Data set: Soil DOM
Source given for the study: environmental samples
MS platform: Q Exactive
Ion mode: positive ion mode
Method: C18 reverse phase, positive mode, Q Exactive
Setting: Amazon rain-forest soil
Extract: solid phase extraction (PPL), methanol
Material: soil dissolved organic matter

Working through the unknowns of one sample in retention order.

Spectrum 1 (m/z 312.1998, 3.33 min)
#1 87.0440/3.04
#2 88.0754/2.73
#3 89.0594/18.40 "C4H9O2+"
#4 99.9835/2.08
#5 101.0592/7.97 "C5H9O2+"
#6 117.0541/100.00 "C5H9O3+"
#7 121.0856/2.74
#8 130.0494/2.01
#9 133.0850/17.69 "C6H13O3+"
#10 161.0805/8.18 "C7H13O4+"
#11 162.0719/2.55
#12 207.1208/2.10
#13 216.1805/2.78
#14 220.0578/2.27
#15 223.1162/2.70
#16 231.1001/2.58
#17 267.1425/69.97 "C11H23O7+ loss of C2H7N"
#18 277.1066/3.55
#19 280.0806/3.29
#20 294.1672/2.69
#21 295.0830/2.91
#22 295.1169/4.51
#23 312.2031/21.88 "precursor"
Result: C13H30NO7+; most likely C13H26O7 as [M+NH4]+. No structure assigned. (p = 0.90).
Candidates for C13H26O7 [M+NH4]+, with the chance of each: 8% CCOCCOCCOCCOCCOCC(=O)OC; 7% CCOC(=O)CCOCCOCCOCCOCCO; 85% other

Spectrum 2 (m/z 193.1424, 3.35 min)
#1 85.9785/4.55
#2 99.0802/7.36 "C6H11O+ loss of C3H10O3"
#3 117.0542/8.98
#4 117.0906/100.00 "C6H13O2+ loss of C3H8O2"
#5 129.0201/7.44
#6 130.1539/5.08
#7 133.0646/9.11
#8 137.0598/6.79
#9 147.0799/9.36
#10 158.1570/6.07
#11 165.0546/9.96
#12 165.0900/8.60
#13 175.0745/5.85
#14 193.1404/7.46 "precursor"
Result: C9H21O4+; most likely C9H20O4 as [M+H]+. No structure assigned. A better scan would help confirm this. (p = 0.89)

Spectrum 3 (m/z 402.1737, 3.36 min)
#1 87.0438/35.45 "C4H7O2+"
#2 89.0596/72.66 "C4H9O2+"
#3 103.0386/100.00 "C4H7O3+"
#4 131.0699/12.88 "C6H11O3+"
#5 133.0854/60.55 "C6H13O3+"
#6 173.0952/9.59 "C12H13O+"
#7 177.0535/8.11 "C10H9O3+"
#8 203.0690/8.09 "C12H11O3+"
#9 205.0845/7.89 "C12H13O3+"
#10 215.1060/9.79 "C14H15O2+"
#11 231.1007/8.36
#12 243.0978/10.49
#13 245.0790/8.73
#14 247.0942/8.29
#15 261.0742/11.29
#16 271.0941/9.22
#17 275.0897/9.47 "C15H15O5+"
#18 279.0847/8.94
#19 289.0678/9.27
#20 293.1028/8.16
#21 303.1211/26.56 "C17H19O5+ loss of CH9NO4"
#22 307.0797/14.79 "C15H15O7+ loss of C3H13NO2"
#23 307.1154/8.56 "C16H19O6+ loss of C2H9NO3"
#24 321.0945/36.28 "C16H17O7+ loss of C2H11NO2"
#25 321.1315/22.08 "C17H21O6+ loss of CH7NO3"
#26 331.0797/8.81
#27 331.1163/13.09 "C18H19O6+ loss of H9NO3"
#28 335.0386/8.68
#29 335.0745/12.57
#30 339.1049/13.11 "C16H19O8+ loss of C2H9NO"
#31 349.0912/13.87
#32 349.1272/40.31 "C18H21O7+ loss of 2 H2O + NH3"
#33 353.0847/11.41
#34 367.1002/38.53
#35 367.1409/46.14
#36 385.2006/9.74
Result: Ion formula probably C18H28NO9+. (p = 0.60)

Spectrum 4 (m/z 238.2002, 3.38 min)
#1 88.0216/5.41
#2 99.0437/5.68 "C5H7O2+"
#3 101.0227/10.81
#4 110.0960/100.00
#5 111.0987/5.30
#6 117.0905/20.67 "C6H13O2+"
#7 117.9912/5.39
#8 118.0132/5.08
#9 119.0337/10.80
#10 129.0174/28.32
#11 140.0648/5.15
#12 161.0441/11.65
#13 167.9744/5.25
#14 178.0855/11.42
#15 186.8847/5.12
#16 192.0656/4.56
#17 193.1427/31.37 "C9H21O4+ loss of C2H7N"
#18 206.0439/6.93
#19 206.0807/7.53
#20 220.0950/17.81
Result: Ion formula probably C11H28NO4+. A better scan would help confirm this. (p = 0.80)

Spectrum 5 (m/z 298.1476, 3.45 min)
#1 87.0438/20.92 "C4H7O2+"
#2 103.0385/16.39 "C4H7O3+"
#3 103.0749/19.23 "C5H11O2+"
#4 117.0541/100.00 "C5H9O3+"
#5 147.0642/1.01
#6 161.0802/4.51 "C7H13O4+"
#7 223.1164/9.62 "C9H19O6+ loss of C2H5NO2"
#8 235.1161/4.58 "C10H19O6+ loss of CH5NO2"
#9 281.1230/3.99
Result: Tentatively COC(=O)COCCOCCOCCOCC(=O)O (C11H20O8, [M+NH4]+). Class: Carboxylic acids and derivatives. (p = 0.57).
Candidates for C11H20O8 [M+NH4]+, with the chance of each: 57% COC(=O)COCCOCCOCCOCC(=O)O; 43% other

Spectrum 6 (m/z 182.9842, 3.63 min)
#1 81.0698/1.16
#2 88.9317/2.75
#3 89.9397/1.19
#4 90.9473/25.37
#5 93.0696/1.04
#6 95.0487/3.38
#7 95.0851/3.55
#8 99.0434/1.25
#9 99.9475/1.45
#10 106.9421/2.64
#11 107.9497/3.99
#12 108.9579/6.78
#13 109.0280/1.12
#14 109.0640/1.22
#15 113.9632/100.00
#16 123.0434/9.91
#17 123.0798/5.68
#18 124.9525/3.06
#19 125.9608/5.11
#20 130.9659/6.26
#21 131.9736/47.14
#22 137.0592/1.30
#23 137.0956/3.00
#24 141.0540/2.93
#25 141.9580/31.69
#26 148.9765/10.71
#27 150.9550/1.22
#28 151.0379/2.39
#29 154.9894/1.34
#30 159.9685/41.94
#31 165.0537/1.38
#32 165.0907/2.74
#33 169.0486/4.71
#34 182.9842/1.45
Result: Likely inorganic or metal-containing ion. (p = 0.80)

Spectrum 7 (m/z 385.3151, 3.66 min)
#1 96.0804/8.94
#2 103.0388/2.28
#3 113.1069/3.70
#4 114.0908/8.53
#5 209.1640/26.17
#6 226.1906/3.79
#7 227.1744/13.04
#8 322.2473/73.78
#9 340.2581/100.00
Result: Mass differences fit C2H7N to 340.2581. Tentative formulas, best first: C20H41N4O3+ (score 0.80, explains 100%). The first would be C20H40N4O3 as [M+H]+. Assuming C20H41N4O3+: assigned ions: 340.2581 C18H34N3O3+, 322.2473 C18H32N3O2+, 227.1744 C12H23N2O2+, 209.1640 C12H21N2O+, 114.0908 C6H12NO+, 96.0804 C6H10N+.

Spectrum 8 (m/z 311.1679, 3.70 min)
#1 76.9822/1.77
#2 87.0436/2.89
#3 89.0593/28.64 "C4H9O2+"
#4 103.0383/1.84
#5 109.0645/1.82
#6 117.0541/100.00 "C5H9O3+"
#7 133.0850/11.82 "C6H13O3+"
#8 135.0797/1.69
#9 149.0589/1.70
#10 151.0379/1.48
#11 159.0797/1.95
#12 161.0803/6.08 "C7H13O4+"
#13 163.0746/1.99
#14 185.9567/1.61
#15 187.0750/1.96
#16 187.1094/1.92
#17 191.0323/1.78
#18 191.0691/1.82
#19 201.0543/2.10
#20 205.0479/2.95
#21 205.0849/3.43
#22 219.0289/2.30
#23 219.1008/1.85
#24 223.0946/1.74
#25 233.0432/2.72
#26 233.0795/2.60
#27 233.1171/3.12
#28 247.0235/2.16
#29 247.0958/2.06
#30 251.0532/2.67
#31 251.0900/2.53
#32 261.1102/1.49
#33 265.1058/1.55
#34 279.0491/1.60
#35 293.1015/1.85
#36 311.1715/1.85 "precursor"
Result: Tentatively COC(=O)COCCOCCOCCOCCOCCO or a related isomer (C13H26O8, [M+H]+). (p = 0.51).
Candidates for C13H26O8 [M+H]+, with the chance of each: 20% COC(=O)COCCOCCOCCOCCOCCO; 80% other

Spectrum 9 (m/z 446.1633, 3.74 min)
#1 87.0438/28.25 "C4H7O2+"
#2 89.0594/70.70 "C4H9O2+"
#3 103.0386/100.00 "C4H7O3+"
#4 115.0390/6.33 "C5H7O3+"
#5 125.0592/6.21 "C7H9O2+"
#6 131.0700/10.55 "C6H11O3+"
#7 133.0852/54.74 "C6H13O3+"
#8 147.0645/11.43 "C6H11O4+"
#9 159.0801/9.72 "C11H11O+"
#10 177.1112/10.29 "C8H17O4+"
#11 193.8790/6.66
#12 203.0335/6.94 "C11H7O4+"
#13 205.0485/9.05 "C11H9O4+"
#14 247.0586/7.63
#15 259.0933/6.77
#16 263.0536/6.91
#17 283.0814/7.60
#18 291.0461/6.41
#19 291.0834/6.22
#20 301.0322/6.62
#21 305.0645/7.13
#22 305.0995/13.38 "C16H17O6+"
#23 319.0807/8.20 "C16H15O7+"
#24 333.0933/9.45
#25 337.0893/8.78 "C16H17O8+"
#26 337.1286/8.54
#27 344.8358/6.29
#28 351.0692/7.67 "C16H15O9+ loss of C3H13NO2"
#29 355.7849/6.93
#30 365.1226/12.52 "C18H21O8+ loss of CH7NO3"
#31 375.1425/9.13
#32 379.0605/8.78
#33 383.1335/7.92 "C18H23O9+ loss of CH5NO2"
#34 411.1319/7.42
#35 429.2320/10.49
#36 446.1604/7.04 "precursor"
Result: C19H28NO11+; most likely C19H24O11 as [M+NH4]+. No structure assigned. A better scan would help confirm this. (p = 0.92)

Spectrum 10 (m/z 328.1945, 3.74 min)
#1 87.0438/2.17
#2 89.0594/26.76 "C4H9O2+"
#3 103.0385/2.31
#4 103.0749/1.27
#5 117.0541/100.00 "C5H9O3+"
#6 131.0698/1.54
#7 133.0853/14.73 "C6H13O3+"
#8 161.0802/7.86 "C7H13O4+"
#9 177.1114/5.36 "C8H17O4+"
#10 223.1163/1.05
#11 267.1432/1.01
#12 311.1684/17.02 "C13H27O8+ loss of NH3"
Result: [M+NH4]+ of C13H26O8, probably COC(=O)COCCOCCOCCOCCOCCO. Class: Carboxylic acids and derivatives. (p = 0.73).
Candidates for C13H26O8 [M+NH4]+, with the chance of each: 73% COC(=O)COCCOCCOCCOCCOCCO; 27% other

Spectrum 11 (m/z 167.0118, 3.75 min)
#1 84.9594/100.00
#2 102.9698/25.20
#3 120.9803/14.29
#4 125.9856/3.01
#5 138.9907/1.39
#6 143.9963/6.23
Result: Likely inorganic or metal-containing ion. (p = 0.80)

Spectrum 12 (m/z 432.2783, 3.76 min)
#1 87.0438/4.91 "C4H7O2+"
#2 89.0594/100.00 "C4H9O2+"
#3 107.0697/3.48
#4 131.0696/1.95
#5 133.0853/71.29 "C6H13O3+"
#6 177.1113/18.63 "C8H17O4+"
#7 221.1368/4.03 "C10H21O5+"
#8 283.1736/2.05
#9 327.2005/1.94
#10 351.1057/1.81
#11 371.2249/1.90
#12 397.1093/1.03
#13 415.2518/20.67 "C18H39O10+ loss of NH3"
Result: [M+NH4]+ of C18H38O10, probably Nonaethylene glycol, OCCOCCOCCOCCOCCOCCOCCOCCOCCO. Class: Organooxygen compounds. (p = 0.88).
Candidates for C18H38O10 [M+NH4]+, with the chance of each: 88% Nonaethylene glycol, OCCOCCOCCOCCOCCOCCOCCOCCOCCO; 12% other

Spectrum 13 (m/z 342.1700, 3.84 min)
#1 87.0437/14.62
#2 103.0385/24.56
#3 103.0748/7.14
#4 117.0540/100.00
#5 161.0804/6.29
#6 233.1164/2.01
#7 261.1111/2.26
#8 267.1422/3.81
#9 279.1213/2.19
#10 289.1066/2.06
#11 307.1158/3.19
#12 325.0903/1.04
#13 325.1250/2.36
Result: By mass alone: 161.0804 C7H13O4+, 117.0540 C5H9O3+, 103.0748 C5H11O2+, 103.0385 C4H7O3+, 87.0437 C4H7O2+.

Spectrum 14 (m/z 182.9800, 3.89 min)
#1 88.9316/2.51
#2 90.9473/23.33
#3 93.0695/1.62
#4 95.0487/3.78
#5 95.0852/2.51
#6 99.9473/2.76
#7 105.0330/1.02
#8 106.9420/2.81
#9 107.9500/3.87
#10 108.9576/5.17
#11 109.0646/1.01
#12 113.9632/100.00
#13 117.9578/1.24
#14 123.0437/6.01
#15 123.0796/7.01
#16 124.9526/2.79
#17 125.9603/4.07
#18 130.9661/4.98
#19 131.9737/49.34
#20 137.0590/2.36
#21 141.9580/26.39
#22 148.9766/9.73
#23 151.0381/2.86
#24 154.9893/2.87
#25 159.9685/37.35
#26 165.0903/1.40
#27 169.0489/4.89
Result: Likely inorganic or metal-containing ion. (p = 0.80)

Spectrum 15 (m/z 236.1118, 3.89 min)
#1 113.0226/7.77 "C5H5O3+"
#2 115.9902/1.46
#3 117.0541/2.31
#4 123.0066/2.20
#5 127.0382/2.23
#6 141.0540/1.95
#7 154.0313/11.80
#8 155.0333/10.21 "C7H7O4+ loss of C2H11NO2"
#9 159.0646/100.00 "C7H11O4+ loss of C2H7NO2"
#10 187.0600/5.71 "C8H11O5+ loss of CH7NO"
#11 195.0281/3.47
#12 218.0815/2.48
#13 222.0385/2.04
Result: [M+NH4]+ of C9H14O6, probably triacetin, CC(=O)OCC(COC(C)=O)OC(C)=O. (p = 0.87).
Candidates for C9H14O6 [M+NH4]+, with the chance of each: 87% triacetin, CC(=O)OCC(COC(C)=O)OC(C)=O; 13% other
